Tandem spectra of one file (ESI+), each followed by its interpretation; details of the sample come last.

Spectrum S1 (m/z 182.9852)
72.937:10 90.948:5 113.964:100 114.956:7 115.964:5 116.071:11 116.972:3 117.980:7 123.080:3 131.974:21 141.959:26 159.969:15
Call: Likely inorganic or metal-containing ion. Estimated probability 0.80. RT 5.6 min.

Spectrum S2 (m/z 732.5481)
87.044:11[C4H7O2+] 89.060:100[C4H9O2+] 90.063:4 131.070:6[C6H11O3+] 133.086:66[C6H13O3+] 134.089:4 177.112:12[C8H17O4+]
Call: [M+NH4]+ of C36H74O13; a weak lead is CCCCCCCCCCCCOCCOCCOCCOCCOCCOCCOCCOCCOCCOCCOCCOCCO or something close to it. Estimated probability 0.57. RT 5.6 min.
Possible structures for C36H74O13 [M+NH4]+ (probability): CCCCCCCCCCCCOCCOCCOCCOCCOCCOCCOCCOCCOCCOCCOCCOCCO 57%; CCCCCCCCCCCCC(O)COCCOCCOCCOCCOCCOCCOCCOCCOCCOCCOCCO 3%; not listed 40%

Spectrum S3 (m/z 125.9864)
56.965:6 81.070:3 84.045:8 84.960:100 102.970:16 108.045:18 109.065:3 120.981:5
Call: Probably not a sample metabolite as such: calcium adduct ion, CaC3H4NO2+. Estimated probability 0.65. RT 5.6 min.

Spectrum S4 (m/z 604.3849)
87.044:48[C4H7O2+] 121.065:15[C8H9O+] 163.076:13[C10H11O2+] 177.128:100[C12H17O+ (*Cc1cc(C)c(O)c(C(C)(C)C)c1)] 178.131:14 207.102:69[C12H15O3+] 208.105:8 219.138:6[C14H19O2+ (*C(=O)CCc1cc(C)c(O)c(C(C)(C)C)c1)] 263.164:77[C16H23O3+ (*CCOC(=O)CCc1cc(C)c(O)c(C(C)(C)C)c1)] 264.168:12
Call: [M+NH4]+ of C34H50O8, probably Cc1cc(CCC(=O)OCCOCCOCCOC(=O)CCc2cc(C)c(O)c(C(C)(C)C)c2)cc(C(C)(C)C)c1O. Likely class: Benzene and substituted derivatives. Estimated probability 0.85. RT 5.7 min.
Possible structures for C34H50O8 [M+NH4]+ (probability): Cc1cc(CCC(=O)OCCOCCOCCOC(=O)CCc2cc(C)c(O)c(C(C)(C)C)c2)cc(C(C)(C)C)c1O 85%; not listed 15%

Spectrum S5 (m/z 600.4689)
87.044:6[C4H7O2+] 89.060:100[C4H9O2+] 90.063:4 133.086:60[C6H13O3+] 134.089:4 177.112:12[C8H17O4+] 415.254:7[C18H39O10+]
Call: Likely Polidocanol, CCCCCCCCCCCCOCCOCCOCCOCCOCCOCCOCCOCCOCCO or a close isomer (C30H62O10, [M+NH4]+). Likely class: Organooxygen compounds. Estimated probability 0.86. RT 5.7 min.
Possible structures for C30H62O10 [M+NH4]+ (probability): Polidocanol, CCCCCCCCCCCCOCCOCCOCCOCCOCCOCCOCCOCCOCCO 86%; not listed 14%

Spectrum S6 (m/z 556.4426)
87.044:4 89.060:100[C4H9O2+] 90.063:5 133.086:67[C6H13O3+] 134.089:4 177.112:16[C8H17O4+] 371.228:19[C16H35O9+] 372.231:4
Call: Likely Octaethylene glycol monododecyl ether, CCCCCCCCCCCCOCCOCCOCCOCCOCCOCCOCCOCCO or a close isomer (C28H58O9, [M+NH4]+). Likely class: Organooxygen compounds. Estimated probability 0.74. RT 5.7 min.
Possible structures for C28H58O9 [M+NH4]+ (probability): Octaethylene glycol monododecyl ether, CCCCCCCCCCCCOCCOCCOCCOCCOCCOCCOCCOCCO 74%; not listed 26%

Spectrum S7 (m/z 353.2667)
57.070:4[C4H9+] 60.045:2 67.055:2[C5H7+] 69.070:3[C5H9+] 71.086:2[C5H11+] 74.060:7 80.948:4 81.070:5[C6H9+] 83.086:2[C6H11+] 85.065:1[C5H9O+] 90.977:4 95.086:5[C7H11+] 100.076:2 109.101:4[C8H13+] 121.101:2[C9H13+] 123.081:1[C8H11O+] 123.117:3[C9H15+] 156.139:1 185.154:1[C11H21O2+] 335.295:3 336.298:2 353.267:100[precursor]
Call: Likely formula C19H38O4 ([M+Na]+, ion C19H38NaO4+). Likely class: Fatty Acyls. Another ion of the same compound would help confirm this. Estimated probability 0.92. RT 5.7 min.

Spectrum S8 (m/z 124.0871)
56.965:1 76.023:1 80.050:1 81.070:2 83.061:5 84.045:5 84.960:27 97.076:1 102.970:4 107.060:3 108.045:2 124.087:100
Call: Tentative composition C6H10N3+. This spectrum alone may not be enough to confirm it. RT 5.7 min.

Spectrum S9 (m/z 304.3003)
57.070:9[C4H9+] 69.070:4[C5H9+] 71.050:3 71.086:3[C5H11+] 80.050:27[C5H6N+] 85.101:3[C6H13+] 89.060:11 90.977:12 91.054:3[C7H7+] 95.086:3[C7H11+] 97.065:4 99.044:3 101.060:4 107.070:11 109.101:5[C8H13+] 111.117:5[C8H15+] 113.060:5 123.080:3 123.117:4[C9H15+] 169.086:4 287.237:5 304.300:100[precursor]
Call: [M]+ of C21H38N; a weak lead is Cetylpyridinium, CCCCCCCCCCCCCCCC[n+]1ccccc1 or something close to it. Likely class: Pyridines and derivatives. Estimated probability 0.61. RT 5.7 min.
Possible structures for C21H38N [M]+ (probability): Cetylpyridinium, CCCCCCCCCCCCCCCC[n+]1ccccc1 61%; 1-hexadecan-2-ylpyridin-1-ium, CCCCCCCCCCCCCCC(C)[n+]1ccccc1 4%; not listed 35%

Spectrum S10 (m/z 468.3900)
89.060:100 90.063:4 133.086:57 134.089:3 177.112:14 195.123:3 239.149:3 283.175:48[C12H27O7+] 284.179:7
Call: Likely formula C24H50O7 ([M+NH4]+, ion C24H54NO7+). Estimated probability 0.84. RT 5.7 min.
Possible structures for C24H50O7 [M+NH4]+ (probability): Hexaethylene glycol monododecyl ether, CCCCCCCCCCCCOCCOCCOCCOCCOCCOCCO 38%; CCCCCCCCCCC(C)OCCOCCOCCOCCOCCOCCO (in silico) 5%; not listed 57%

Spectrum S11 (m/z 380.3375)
57.070:3 89.060:87 90.063:4 107.070:7[C4H11O3+] 133.086:46 134.089:3 151.097:7[C6H15O4+] 177.112:7 195.123:100[C8H19O5+] 196.126:10
Call: [M+NH4]+ of C20H42O5; a weak lead is 3,6,9,12-Tetraoxatetracosan-1-ol, CCCCCCCCCCCCOCCOCCOCCOCCO or something close to it. Likely class: Organooxygen compounds. Estimated probability 0.69. RT 5.8 min.
Possible structures for C20H42O5 [M+NH4]+ (probability): 3,6,9,12-Tetraoxatetracosan-1-ol, CCCCCCCCCCCCOCCOCCOCCOCCO 69%; 2-[2-[2-(2-dodecan-2-yloxyethoxy)ethoxy]ethoxy]ethanol, CCCCCCCCCCC(C)OCCOCCOCCOCCO 9%; 2-[2-[2-(2-dodecan-3-yloxyethoxy)ethoxy]ethoxy]ethanol, CCCCCCCCCC(CC)OCCOCCOCCOCCO 6%; not listed 16%

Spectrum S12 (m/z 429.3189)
69.070:30[C5H9+] 71.086:10[C5H11+] 80.098:9 81.070:15[C6H9+] 83.086:20[C6H11+] 90.977:41 95.086:21[C7H11+] 97.101:17[C7H13+] 109.101:33[C8H13+] 111.117:14[C8H15+] 114.957:9 121.101:10[C9H13+] 123.081:13[C8H11O+] 123.117:23[C9H15+] 135.117:9[C10H15+] 137.096:12[C9H13O+] 137.133:9[C10H17+] 158.964:27 226.952:15 311.295:21[C20H39O2+] 383.408:10 429.319:100[precursor]
Call: Composition C22H46NaO6+; not identified further. Likely class: Organooxygen compounds. Another ion of the same compound would help confirm this. Estimated probability 0.96. RT 5.8 min.

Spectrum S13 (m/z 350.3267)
57.070:22[C4H9+] 67.055:6[C5H7+] 69.070:7[C5H9+] 71.086:20[C5H11+] 81.070:12[C6H9+] 83.086:8[C6H11+] 85.101:10[C6H13+] 87.044:6[C4H7O2+] 89.060:72 95.086:16[C7H11+] 97.101:5[C7H13+] 103.039:6[C4H7O3+] 107.070:9[C4H11O3+] 109.101:14[C8H13+] 123.117:8[C9H15+] 133.086:16 151.097:100[C6H15O4+] 151.148:5[C11H19+] 152.100:6 185.154:14[C11H21O2+] 304.261:5 335.295:12
Call: [M+NH4]+ of C19H40O4; a weak lead is 2-[2-(2-tridecoxyethoxy)ethoxy]ethanol, CCCCCCCCCCCCCOCCOCCOCCO or something close to it. Estimated probability 0.54. RT 5.8 min.
Possible structures for C19H40O4 [M+NH4]+ (probability): 2-[2-(2-tridecoxyethoxy)ethoxy]ethanol, CCCCCCCCCCCCCOCCOCCOCCO 54%; 2-[2-[2-(11-methyldodecoxy)ethoxy]ethoxy]ethanol, CC(C)CCCCCCCCCCOCCOCCOCCO 7%; not listed 39%

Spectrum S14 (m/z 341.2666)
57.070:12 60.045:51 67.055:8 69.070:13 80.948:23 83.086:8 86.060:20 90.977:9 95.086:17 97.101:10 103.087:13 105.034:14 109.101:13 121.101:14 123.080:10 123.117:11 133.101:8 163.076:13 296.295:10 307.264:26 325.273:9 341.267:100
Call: Composition C18H38NaO4+; not identified further. Another ion of the same compound would help confirm this. RT 5.8 min.

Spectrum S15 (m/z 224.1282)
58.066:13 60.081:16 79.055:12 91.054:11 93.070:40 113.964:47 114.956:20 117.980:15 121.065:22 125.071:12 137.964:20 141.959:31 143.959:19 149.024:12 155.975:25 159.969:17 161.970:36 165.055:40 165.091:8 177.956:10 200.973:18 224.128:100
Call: Tentative composition C12H18NO3+. Much of the strong signal is not assigned to this ion. RT 5.8 min.

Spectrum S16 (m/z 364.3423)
57.070:14[C4H9+] 69.070:4 71.086:15[C5H11+] 80.948:7 81.070:5[C6H9+] 83.086:4[C6H11+] 85.101:7[C6H13+] 89.060:85 90.063:6 95.086:7[C7H11+] 97.065:8[C6H9O+] 99.044:4 107.070:5[C4H11O3+] 109.101:9[C8H13+] 113.060:5[C6H9O2+] 123.080:4[C8H11O+] 123.117:4 133.086:15 149.023:14 151.097:100[C6H15O4+] 152.100:9 195.123:5
Call: Likely formula C20H42O4 ([M+NH4]+, ion C20H46NO4+). Estimated probability 0.76. RT 5.8 min.
Possible structures for C20H42O4 [M+NH4]+ (probability): 2-[2-(2-tetradecoxyethoxy)ethoxy]ethanol, CCCCCCCCCCCCCCOCCOCCOCCO 51%; 2-[2-(2-tetradecan-2-yloxyethoxy)ethoxy]ethanol, CCCCCCCCCCCCC(C)OCCOCCOCCO 5%; not listed 44%

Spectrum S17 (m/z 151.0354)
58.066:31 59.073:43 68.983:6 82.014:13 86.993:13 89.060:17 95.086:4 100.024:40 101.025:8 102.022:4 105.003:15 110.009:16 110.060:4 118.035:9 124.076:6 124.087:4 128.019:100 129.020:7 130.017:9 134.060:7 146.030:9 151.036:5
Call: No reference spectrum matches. No confident formula. RT 5.9 min.

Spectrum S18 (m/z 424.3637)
57.070:17[C4H9+] 69.070:6[C5H9+] 71.086:13[C5H11+] 85.101:7[C6H13+] 89.060:100 90.063:5 95.086:5[C7H11+] 109.101:8[C8H13+] 133.086:51 134.089:4 149.023:19 151.096:5[C6H15O4+] 177.112:8 195.123:4 225.233:14 226.217:55[C14H28NO+] 227.220:4 239.149:31[C10H23O6+] 240.153:4 243.244:12 382.404:5 407.337:4
Call: Tentative composition C22H50NO6+. Estimated probability 0.82. RT 5.9 min.

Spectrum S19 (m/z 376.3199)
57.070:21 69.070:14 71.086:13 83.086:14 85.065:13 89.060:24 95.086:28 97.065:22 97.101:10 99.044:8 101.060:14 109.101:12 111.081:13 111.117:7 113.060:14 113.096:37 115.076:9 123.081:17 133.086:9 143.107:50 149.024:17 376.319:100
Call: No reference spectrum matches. No confident formula. By mass alone: 143.107 C8H15O2+, 133.086 C6H13O3+, 123.081 C8H11O+, 115.076 C6H11O2+, 113.096 C7H13O+, 113.060 C6H9O2+, 111.117 C8H15+, 111.081 C7H11O+, 109.101 C8H13+, 101.060 C5H9O2+, 99.044 C5H7O2+, 97.101 C7H13+, 97.065 C6H9O+, 95.086 C7H11+, 89.060 C4H9O2+, 85.065 C5H9O+, 83.086 C6H11+, 71.086 C5H11+, 69.070 C5H9+. Commonly read as 133.086 (polyethylene glycol unit), 89.060 (polyethylene glycol unit), though other structures fit. RT 5.9 min.

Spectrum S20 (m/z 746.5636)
59.050:5[C3H7O+] 87.044:15[C4H7O2+] 89.060:100[C4H9O2+] 133.086:55[C6H13O3+] 134.089:4 177.112:10[C8H17O4+]
Call: Likely formula C37H76O13 ([M+NH4]+, ion C37H80NO13+). Estimated probability 0.88. RT 5.9 min.
Possible structures for C37H76O13 [M+NH4]+ (probability): CCCCCCCCCCCCCOCCOCCOCCOCCOCCOCCOCCOCCOCCOCCOCCOCCO 46%; CC(C)CCCCCCCCCCOCCOCCOCCOCCOCCOCCOCCOCCOCCOCCOCCOCCO 4%; not listed 50%

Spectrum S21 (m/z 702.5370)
87.044:11[C4H7O2+] 89.060:100[C4H9O2+] 90.063:4 133.086:49[C6H13O3+] 134.089:3 177.112:10[C8H17O4+]
Call: Tentative composition C35H76NO12+. Estimated probability 0.58. RT 5.9 min.
Possible structures for C35H72O12 [M+NH4]+ (probability): CCCCCCCCCCCCCOCCOCCOCCOCCOCCOCCOCCOCCOCCOCCOCCO 41%; not listed 59%

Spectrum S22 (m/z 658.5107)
87.044:8[C4H7O2+] 89.060:100[C4H9O2+] 90.063:3 133.086:54[C6H13O3+] 134.089:3 177.112:11[C8H17O4+] 459.281:4
Call: Likely formula C33H68O11 ([M+NH4]+, ion C33H72NO11+). Likely class: Organooxygen compounds. Estimated probability 0.78. RT 5.9 min.
Possible structures for C33H68O11 [M+NH4]+ (probability): C13-Alcohol-10-ethoxylate, CCCCCCCCCCCCCOCCOCCOCCOCCOCCOCCOCCOCCOCCOCCO 23%; CCCCCCCCCCCC(C)OCCOCCOCCOCCOCCOCCOCCOCCOCCOCCO 20%; CC(C)CCCCCCCCCCOCCOCCOCCOCCOCCOCCOCCOCCOCCOCCO 5%; not listed 52%

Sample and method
Mass spectrometer: Q Exactive
Study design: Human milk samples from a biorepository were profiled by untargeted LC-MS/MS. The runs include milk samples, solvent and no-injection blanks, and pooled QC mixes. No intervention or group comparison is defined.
Run type: blank
Method: no injection blank
